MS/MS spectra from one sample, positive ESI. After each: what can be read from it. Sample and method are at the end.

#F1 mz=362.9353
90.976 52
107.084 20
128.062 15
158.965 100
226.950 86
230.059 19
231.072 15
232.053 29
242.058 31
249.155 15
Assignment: Likely inorganic or metal-containing ion. A better scan would help confirm this. RT = 759 s

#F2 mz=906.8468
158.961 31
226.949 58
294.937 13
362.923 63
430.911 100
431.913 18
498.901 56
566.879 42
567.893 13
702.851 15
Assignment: Ion formula probably C57H112NO6+. Much of the strong signal is not assigned to this ion. RT = 772 s

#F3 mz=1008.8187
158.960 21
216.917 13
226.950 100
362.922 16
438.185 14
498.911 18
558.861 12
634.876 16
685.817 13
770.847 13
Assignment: Ion formula probably C61H111NNaO8+. Another ion of the same compound would help confirm this. Much of the strong signal is not assigned to this ion. RT = 772 s

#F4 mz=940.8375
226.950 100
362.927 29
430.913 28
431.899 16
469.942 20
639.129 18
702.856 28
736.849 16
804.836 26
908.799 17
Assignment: Ion formula probably C60H110NO6+. Much of the strong signal is not assigned to this ion. RT = 782 s

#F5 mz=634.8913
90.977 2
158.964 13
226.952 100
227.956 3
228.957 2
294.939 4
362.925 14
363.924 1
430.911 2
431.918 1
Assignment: Likely inorganic or metal-containing ion. RT = 786 s

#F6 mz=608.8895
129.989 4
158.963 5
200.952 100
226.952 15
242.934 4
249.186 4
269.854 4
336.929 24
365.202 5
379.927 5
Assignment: Likely inorganic or metal-containing ion. RT = 786 s

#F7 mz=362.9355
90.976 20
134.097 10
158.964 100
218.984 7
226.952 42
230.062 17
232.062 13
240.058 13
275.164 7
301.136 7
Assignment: Likely inorganic or metal-containing ion. RT = 787 s

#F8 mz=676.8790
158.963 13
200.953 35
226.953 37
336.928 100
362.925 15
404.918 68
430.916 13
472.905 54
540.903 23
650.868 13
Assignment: Likely inorganic or metal-containing ion. A better scan would help confirm this. RT = 789 s

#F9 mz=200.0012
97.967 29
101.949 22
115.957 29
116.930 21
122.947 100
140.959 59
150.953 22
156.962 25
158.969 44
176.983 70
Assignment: Likely inorganic or metal-containing ion. A better scan would help confirm this. RT = 812 s

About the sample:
Species: Acropora yongei
Instrument: maXis
Material: coral tissue extract
Extract: 70% methanol
Method: C18 UPLC, positive ESI, maXis Q-TOF
Data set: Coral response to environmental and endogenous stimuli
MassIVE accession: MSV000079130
